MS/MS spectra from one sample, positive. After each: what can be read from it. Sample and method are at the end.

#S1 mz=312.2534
+++ (>40%): 183.1020 [C10H15O3+] | ++ (10-40%): 121.0648 [C8H9O+] 165.0911 [C10H13O2+] | + (<10%): 92.8898 95.0494 [C6H7O+] 131.1417 205.9062 280.1624 301.8827 304.9586 312.2561 [C18H34NO3+ (precursor)]
Best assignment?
Likely formula C18H30O3 ([M+NH4]+, ion C18H34NO3+). Retention time: 6.5 min.
Structure candidates for C18H30O3 [M+NH4]+, most likely first: NP-40, CC(C)(C)CC(C)(C)c1ccc(OCCOCCO)cc1, p=63% | none of these, p=37%

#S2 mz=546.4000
+++ (>40%): 133.0863 165.0915 [C10H13O2+] 247.2063 [C17H27O+] 291.2328 [C19H31O2+] | ++ (10-40%): 121.0650 [C8H9O+] 147.0808 [C10H11O+] 177.1126 184.0738 [C9H12O4+•] 209.1179 [C12H17O3+] 403.2339 [C20H35O8+] | + (<10%): 103.0390 [C4H7O3+] 104.1071 131.0707 135.0813 149.0966 [C10H13O+] 163.1123 167.1070 167.9801 185.0773 186.0780 191.1071 [C12H15O2+] 193.1227 211.1333 221.1393 271.1551 273.2222 [C19H29O+] 289.2533 315.1811 [C16H27O6+] 335.2589 359.2070 485.2049 503.2169 529.3746 [C29H53O8+ (loss of NH3)]
Which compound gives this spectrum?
Tentatively CCCCCCCCCc1ccc(OCCOCCOCCOCCOCCOCCOCCO)cc1 or a related isomer (C29H52O8, [M+NH4]+). Retention time: 6.6 min.
Structure candidates for C29H52O8 [M+NH4]+, most likely first: CCCCCCCCCc1ccc(OCCOCCOCCOCCOCCOCCOCCO)cc1, p=21% | CCCCCCC(C)(C)c1ccc(OCCOCCOCCOCCOCCOCCOCCO)cc1, p=17% | none of these, p=62%

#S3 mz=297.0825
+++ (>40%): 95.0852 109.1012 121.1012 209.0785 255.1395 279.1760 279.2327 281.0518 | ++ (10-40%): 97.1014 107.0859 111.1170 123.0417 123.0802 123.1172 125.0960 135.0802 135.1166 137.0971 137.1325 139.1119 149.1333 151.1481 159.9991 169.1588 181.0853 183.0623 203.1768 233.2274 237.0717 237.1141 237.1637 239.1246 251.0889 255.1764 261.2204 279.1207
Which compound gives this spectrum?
Reads as siloxane background ion. This scan alone may not settle the call. Retention time: 6.6 min.

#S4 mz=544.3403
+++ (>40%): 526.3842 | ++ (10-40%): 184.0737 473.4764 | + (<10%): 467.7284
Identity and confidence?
Best ion formula, uncertain: C28H51NO7P+. Much of the strong signal is not assigned to this ion. Retention time: 6.7 min.

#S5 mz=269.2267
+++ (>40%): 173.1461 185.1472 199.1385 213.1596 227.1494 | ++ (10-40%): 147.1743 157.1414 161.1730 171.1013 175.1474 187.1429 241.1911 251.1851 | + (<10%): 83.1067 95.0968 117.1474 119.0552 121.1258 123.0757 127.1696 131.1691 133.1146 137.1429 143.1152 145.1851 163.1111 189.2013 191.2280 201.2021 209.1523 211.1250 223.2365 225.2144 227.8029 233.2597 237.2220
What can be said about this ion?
Best ion formula, uncertain: C20H29+. This scan alone may not settle the call. Much of the strong signal is not assigned to this ion. Retention time: 6.8 min.

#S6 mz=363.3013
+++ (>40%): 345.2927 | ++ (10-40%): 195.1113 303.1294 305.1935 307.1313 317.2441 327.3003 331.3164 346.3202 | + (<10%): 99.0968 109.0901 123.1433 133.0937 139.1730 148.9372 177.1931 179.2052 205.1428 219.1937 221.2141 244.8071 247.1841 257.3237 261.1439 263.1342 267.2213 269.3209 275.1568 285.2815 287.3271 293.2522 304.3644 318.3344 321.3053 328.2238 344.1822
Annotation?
Best ion formula, uncertain: C22H39N2O2+. This scan alone may not settle the call. Retention time: 6.8 min.

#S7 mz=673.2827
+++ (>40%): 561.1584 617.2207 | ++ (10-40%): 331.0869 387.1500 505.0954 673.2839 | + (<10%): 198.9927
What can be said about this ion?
Ranked ion formulas (unconfirmed): C33H46NaO13+ (score 0.59, explains 94%). If right, neutral C33H46O13, [M+Na]+. If C33H46NaO13+: fragment formulas: 617.2207 C29H38NaO13+, 561.1584 C25H30NaO13+, 505.0954 C21H22NaO13+, 387.1500 C14H27O12+, 331.0869 C10H19O12+. Neutral losses: C4H8 to 617.2207. Retention time: 6.8 min.

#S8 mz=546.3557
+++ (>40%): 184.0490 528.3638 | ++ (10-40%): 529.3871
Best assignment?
Best ion formula, uncertain: C28H53NO7P+. This scan alone may not settle the call. Much of the strong signal is not assigned to this ion. Retention time: 7.0 min.

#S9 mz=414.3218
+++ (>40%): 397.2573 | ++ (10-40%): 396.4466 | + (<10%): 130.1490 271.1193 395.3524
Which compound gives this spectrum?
Best ion formula, uncertain: C23H44NO5+. This scan alone may not settle the call. Retention time: 7.0 min.

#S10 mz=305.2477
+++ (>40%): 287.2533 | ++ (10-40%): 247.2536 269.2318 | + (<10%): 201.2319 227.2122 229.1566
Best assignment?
Composition C20H33O2+; not identified further. This scan alone may not settle the call. Much of the strong signal is not assigned to this ion. Retention time: 7.0 min.

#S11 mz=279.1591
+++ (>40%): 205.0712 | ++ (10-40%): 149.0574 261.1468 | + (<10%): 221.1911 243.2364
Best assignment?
Composition C16H23O4+; not identified further. This scan alone may not settle the call. Much of the strong signal is not assigned to this ion. Retention time: 7.0 min.

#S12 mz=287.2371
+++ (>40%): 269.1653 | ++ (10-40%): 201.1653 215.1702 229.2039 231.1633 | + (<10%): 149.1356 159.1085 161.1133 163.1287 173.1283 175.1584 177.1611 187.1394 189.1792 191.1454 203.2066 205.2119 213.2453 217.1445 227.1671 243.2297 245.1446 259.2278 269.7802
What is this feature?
Best ion formula, uncertain: C20H31O+. This scan alone may not settle the call. Much of the strong signal is not assigned to this ion. Retention time: 7.1 min.

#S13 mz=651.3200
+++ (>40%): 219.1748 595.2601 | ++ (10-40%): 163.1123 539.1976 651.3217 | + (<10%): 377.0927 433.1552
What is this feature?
Ranked ion formulas (unconfirmed): C30H51O15+ (score 0.33, explains 100%). Small ions: 163.1123 C11H15O+. Retention time: 7.1 min.

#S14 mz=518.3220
+++ (>40%): 146.9821 [C2H5NaO4P+] 313.2743 [C19H37O3+] 459.2490 [C21H41NaO7P+ (loss of C3H9N)] | ++ (10-40%): 518.3201 [C24H50NNaO7P+ (precursor)] | + (<10%): 103.0390 335.2563
Which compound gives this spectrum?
Tentatively the lipid LPC 16:0 (C24H50NO7P, [M+Na]+). Retention time: 7.1 min.

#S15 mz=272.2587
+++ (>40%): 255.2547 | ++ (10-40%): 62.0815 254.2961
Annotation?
Composition C16H34NO2+; not identified further. This scan alone may not settle the call. Retention time: 7.3 min.

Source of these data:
Mass spectrometer: LTQ Velos ETD
Run type: pooled QC
Method: lipidomics LC-MS/MS positive mode
Project: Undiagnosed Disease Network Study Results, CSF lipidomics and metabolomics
